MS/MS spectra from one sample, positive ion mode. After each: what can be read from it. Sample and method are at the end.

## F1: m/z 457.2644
{"peakList": [[70.0646, 10, "C4H8N+"], [86.0985, 57], [116.0705, 22, "C5H10NO2+"], [128.0699, 13, "C6H10NO2+"], [155.1167, 18], [167.0784, 13], [170.0729, 17, "C12H10O+•"], [177.0498, 12, "C5H9N2O5+"], [178.0600, 14], [197.0890, 12, "C4H13N4O5+"], [201.1224, 100, "C9H17N2O3+"], [215.0836, 19], [215.1194, 24, "C13H15N2O+"], [229.1060, 11], [229.1130, 10, "C5H17N4O6+"], [229.1245, 36], [229.1566, 67, "C11H21N2O3+"], [269.1360, 10, "C9H21N2O7+"], [307.0885, 10], [342.1916, 29, "C17H28NO6+"], [365.1084, 11], [439.2475, 25]]}
-> Tentative composition C21H37N4O7+. RT = 780 s

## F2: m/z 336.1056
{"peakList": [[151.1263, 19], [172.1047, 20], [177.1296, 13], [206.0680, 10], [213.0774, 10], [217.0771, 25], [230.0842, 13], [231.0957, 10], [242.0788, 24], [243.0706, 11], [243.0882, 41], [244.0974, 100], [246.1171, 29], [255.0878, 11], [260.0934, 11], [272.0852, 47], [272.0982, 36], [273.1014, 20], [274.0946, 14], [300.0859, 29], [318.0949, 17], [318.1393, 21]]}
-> Ion formula C19H15N2O4+; adduct and structure open. What was isolated is the M+1 isotope of that ion. RT = 777 s

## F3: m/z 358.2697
{"peakList": [[56.0515, 3], [69.0732, 4], [70.0669, 30], [74.0622, 4], [84.0479, 6], [86.0539, 3], [86.0974, 33, "C5H12N+"], [101.0671, 9], [142.1224, 7, "C8H16NO+"], [143.1191, 6, "C7H15N2O+"], [144.1027, 100, "C7H14NO2+"], [187.1448, 50, "C9H19N2O2+"], [197.1237, 5], [199.1207, 9], [199.1803, 16, "C11H23N2O+"], [215.1512, 3], [227.1735, 4], [245.1936, 4], [284.1265, 3], [294.1328, 3], [330.2213, 4], [341.0905, 12]]}
-> Tentative composition C18H36N3O4+. RT = 777 s

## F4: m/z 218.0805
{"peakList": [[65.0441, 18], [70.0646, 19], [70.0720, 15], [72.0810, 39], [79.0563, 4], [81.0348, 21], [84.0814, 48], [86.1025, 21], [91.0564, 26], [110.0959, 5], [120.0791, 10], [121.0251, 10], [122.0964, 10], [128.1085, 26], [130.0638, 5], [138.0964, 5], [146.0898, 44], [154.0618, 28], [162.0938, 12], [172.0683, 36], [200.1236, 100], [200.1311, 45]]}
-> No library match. No confident formula. Small ions: 122.0964 C8H12N+, 84.0814 C5H10N+, 72.0810 C4H10N+, 70.0646 C4H8N+. RT = 776 s

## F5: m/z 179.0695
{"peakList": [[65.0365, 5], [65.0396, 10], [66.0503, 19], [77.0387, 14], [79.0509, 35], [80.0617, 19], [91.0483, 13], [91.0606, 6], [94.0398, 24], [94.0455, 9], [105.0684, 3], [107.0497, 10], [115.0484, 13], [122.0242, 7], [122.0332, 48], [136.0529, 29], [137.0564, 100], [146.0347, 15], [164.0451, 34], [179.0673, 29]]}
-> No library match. No confident formula. Small ions: 107.0497 C7H7O+, 77.0387 C6H5+, 65.0396 C5H5+. RT = 779 s

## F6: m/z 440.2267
{"peakList": [[70.0683, 4], [107.0470, 5], [117.0712, 5, "C9H9+"], [123.0439, 5, "C7H7O2+"], [124.0538, 4], [131.0500, 5, "C9H7O+"], [133.0707, 6], [161.0555, 5], [163.0739, 15], [167.0698, 100, "C9H11O3+"], [177.0933, 6], [179.0655, 5], [181.0870, 8, "C10H13O3+"], [193.0781, 4], [193.0887, 11, "C14H11N+•"], [195.1027, 5, "C11H15O3+"], [297.1604, 13], [325.1171, 4], [355.1454, 12], [387.1781, 9, "C22H27O6+"], [405.1848, 25], [422.1688, 6]]}
-> C22H34NO8+; most likely C22H30O8 as [M+NH4]+. No structure assigned. RT = 775 s.
Ranked candidates for C22H30O8 [M+NH4]+: 29% 5,5'-Dimethoxysecoisolariciresinol, COc1cc(CC(CO)C(CO)Cc2cc(OC)c(O)c(OC)c2)cc(OC)c1O; 71% other

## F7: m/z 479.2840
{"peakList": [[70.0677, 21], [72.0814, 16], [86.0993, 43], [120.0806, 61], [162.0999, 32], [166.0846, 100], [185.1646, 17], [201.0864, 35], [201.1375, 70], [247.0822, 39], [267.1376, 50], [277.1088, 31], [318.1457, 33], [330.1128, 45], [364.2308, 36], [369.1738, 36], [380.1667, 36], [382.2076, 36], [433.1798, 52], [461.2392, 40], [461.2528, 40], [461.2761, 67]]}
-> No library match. No confident formula. Neutral losses: H2O to 461.2761. Small ions: 120.0806 C8H10N+, 72.0814 C4H10N+. RT = 778 s

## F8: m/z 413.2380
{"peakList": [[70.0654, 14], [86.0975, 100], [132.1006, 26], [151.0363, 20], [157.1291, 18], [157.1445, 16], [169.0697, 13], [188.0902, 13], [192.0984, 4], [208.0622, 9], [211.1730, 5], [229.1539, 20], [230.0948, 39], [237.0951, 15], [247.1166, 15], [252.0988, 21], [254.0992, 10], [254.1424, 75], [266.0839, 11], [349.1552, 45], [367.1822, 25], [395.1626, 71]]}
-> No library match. No confident formula. Small ions: 157.1445 C7H17N4+, 86.0975 C5H12N+, 70.0654 C4H8N+. RT = 779 s

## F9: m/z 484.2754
{"peakList": [[84.0441, 31, "C4H6NO+"], [86.0972, 53, "C5H12N+"], [129.0649, 29], [132.1024, 7, "C6H14NO2+"], [167.0777, 10], [195.0727, 14, "C4H11N4O5+"], [197.1263, 6], [212.1039, 18, "C9H14N3O3+"], [222.0866, 3], [223.0669, 3], [240.0982, 75, "C10H14N3O4+"], [245.1813, 50], [256.1178, 7, "C12H18NO5+"], [264.1009, 4], [270.1231, 5], [308.1498, 6, "C16H22NO5+"], [325.1917, 33, "C20H25N2O2+"], [341.2102, 4], [353.1794, 100], [420.1238, 5], [466.2525, 7], [466.2921, 6]]}
-> C22H38N5O7+; most likely C22H37N5O7 as [M+H]+. No structure assigned. RT = 779 s.
Ranked candidates for C22H37N5O7 [M+H]+: 6% CCC(C)C(NC(=O)C(NC(=O)C(CCC(N)=O)NC(=O)C1CCC(=O)N1)C(C)CC)C(=O)O (in silico); 4% CCC(C)C(NC(=O)C(CCC(N)=O)NC(=O)C1CCC(=O)N1)C(=O)NC(CC(C)C)C(=O)O (in silico); 90% other

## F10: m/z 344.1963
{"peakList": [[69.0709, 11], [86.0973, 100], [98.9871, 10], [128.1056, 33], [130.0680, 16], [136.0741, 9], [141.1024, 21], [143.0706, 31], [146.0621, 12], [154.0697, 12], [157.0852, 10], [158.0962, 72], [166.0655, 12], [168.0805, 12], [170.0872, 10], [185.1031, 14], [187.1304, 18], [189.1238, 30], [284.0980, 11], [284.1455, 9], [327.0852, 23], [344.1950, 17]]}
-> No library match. No confident formula. Small ions: 158.0962 C11H12N+, 86.0973 C5H12N+, 69.0709 C5H9+. RT = 779 s

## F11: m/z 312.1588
{"peakList": [[69.0733, 5], [70.0664, 12, "C4H8N+"], [86.1020, 4], [162.0886, 8], [167.0764, 4], [182.0971, 9, "C13H12N+"], [183.1142, 10], [185.0993, 4], [196.1128, 13, "C14H14N+"], [209.0838, 7], [210.0937, 7], [222.0835, 2], [223.0889, 12], [224.1032, 18], [224.1113, 7], [236.1100, 10], [238.1246, 100, "C16H16NO+"], [239.1303, 30], [246.0607, 13], [294.1493, 80, "C19H20NO2+"], [295.0994, 11], [312.1613, 51, "precursor"]]}
-> C19H22NO3+; most likely C19H21NO3 as [M+H]+. No structure assigned. RT = 777 s

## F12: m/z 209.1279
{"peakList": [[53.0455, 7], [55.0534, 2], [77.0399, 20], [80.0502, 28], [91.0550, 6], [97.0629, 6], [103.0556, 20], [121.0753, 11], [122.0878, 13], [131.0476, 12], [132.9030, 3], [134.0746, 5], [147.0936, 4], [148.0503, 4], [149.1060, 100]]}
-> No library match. No confident formula. Small ions: 91.0550 C7H7+, 80.0502 C5H6N+. RT = 776 s

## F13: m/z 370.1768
{"peakList": [[70.0675, 9], [77.0432, 3], [93.0782, 6], [103.0540, 10, "C8H7+"], [112.0764, 20, "C6H10NO+"], [116.0693, 3], [120.0813, 100, "C8H10N+"], [132.0818, 5, "C9H10N+"], [139.9977, 2], [140.0712, 34, "C7H10NO2+"], [140.1447, 4, "C9H18N+"], [166.0855, 19, "C9H12NO2+"], [177.1025, 15, "C10H13N2O+"], [205.0946, 15], [211.1329, 4, "C12H19O3+"], [223.1081, 11, "C11H15N2O3+"], [239.1328, 4], [281.1380, 2], [325.1360, 3], [352.2047, 4], [352.2457, 3], [370.1749, 12, "precursor"]]}
-> Likely Phe-Gly-Phe, NC(Cc1ccccc1)C(=O)NCC(=O)NC(Cc1ccccc1)C(=O)O or a close isomer (C20H23N3O4, [M+H]+). RT = 776 s.
Ranked candidates for C20H23N3O4 [M+H]+: 73% Phe-Gly-Phe, NC(Cc1ccccc1)C(=O)NCC(=O)NC(Cc1ccccc1)C(=O)O; 27% other

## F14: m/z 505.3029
{"peakList": [[69.0700, 5, "C5H9+"], [86.0968, 28, "C5H12N+"], [110.0700, 3], [116.0753, 5], [119.0437, 9], [134.0558, 3], [136.0731, 35], [210.0750, 3], [229.1579, 28], [249.1584, 95, "C14H21N2O2+"], [261.1560, 3], [263.1268, 8], [264.1075, 4], [270.0788, 6], [277.1539, 100, "C15H21N2O3+"], [328.0997, 4], [383.1216, 16], [390.2365, 66], [392.2073, 11, "C21H30NO6+"], [406.1997, 5, "C20H28N3O6+"], [469.1392, 4], [469.2080, 6]]}
-> C26H41N4O6+; most likely C26H40N4O6 as [M+H]+. No structure assigned. RT = 777 s

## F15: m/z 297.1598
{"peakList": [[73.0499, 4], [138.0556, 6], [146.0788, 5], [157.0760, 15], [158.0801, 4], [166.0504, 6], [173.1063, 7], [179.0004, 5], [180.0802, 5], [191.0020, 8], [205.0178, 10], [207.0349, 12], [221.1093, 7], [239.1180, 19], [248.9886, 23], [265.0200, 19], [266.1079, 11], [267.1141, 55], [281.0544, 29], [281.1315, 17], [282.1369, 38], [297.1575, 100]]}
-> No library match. No confident formula. Small ions: 157.0760 C10H9N2+, 138.0556 C7H8NO2+. RT = 778 s

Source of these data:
Source given for the study: vinegar
Instrument: Agilent 5977B,  TripleTOF5600
Material: commercial vinegar
Project: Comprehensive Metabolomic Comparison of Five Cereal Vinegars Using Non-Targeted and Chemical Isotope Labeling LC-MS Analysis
